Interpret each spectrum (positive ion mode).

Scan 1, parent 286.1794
120.0433 <9.3> <C7H6NO+>
130.0637 <8.0>
144.0455 <8.5> <C9H6NO+>
159.0684 <23.1>
160.0753 <18.6> <C10H10NO+>
169.0599 <7.1>
172.0758 <100.0> <C11H10NO+>
173.0755 <7.6>
175.0143 <7.3>
188.9266 <8.8>
200.0707 <18.2> <C12H10NO2+>
202.1024 <9.3>
268.1620 <8.4>
286.1783 <22.7> <C18H24NO2+ precursor>
Call: Ion C18H24NO2+, likely [M+H]+ of C18H23NO2; structure open. It comes off at 5.0 min.

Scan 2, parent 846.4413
77.9801 <12.5>
119.0866 <68.9> <C9H11+>
121.1194 <10.0>
135.0803 <24.8> <C9H11O+>
147.0638 <10.6>
235.2361 <10.9>
281.1368 <27.9> <C15H21O5+>
395.2540 <9.0>
395.2892 <9.0>
415.2112 <81.9> <C24H31O6+>
416.2161 <45.7> <C16H34NO11+>
437.1943 <100.0> <C26H29O6+>
793.0414 <10.1>
807.9991 <12.5>
Call: Ion formula probably C48H64NO12+. Another ion of the same compound would help confirm this. It comes off at 6.1 min.

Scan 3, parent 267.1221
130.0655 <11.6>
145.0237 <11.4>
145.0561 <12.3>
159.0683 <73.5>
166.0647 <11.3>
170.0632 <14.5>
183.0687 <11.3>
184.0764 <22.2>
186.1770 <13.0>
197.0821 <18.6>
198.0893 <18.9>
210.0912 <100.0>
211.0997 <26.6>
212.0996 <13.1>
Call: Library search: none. No confident formula. Fragments with one fitting formula: 130.0655 C9H8N+. It comes off at 6.2 min.

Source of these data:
Study organism: Homo sapiens
Acquired on: maXis
Preparation in this study: Isolates cultured in artificial sputum medium in multiwell plates, extracted and analysed by LC-MS/MS on a maXis qTOF.
Material: culture
Medium: artificial sputum medium
Project: CF Strains ASM Media
Keywords: Cystic Fibrosis, isolates, pathogen
Repository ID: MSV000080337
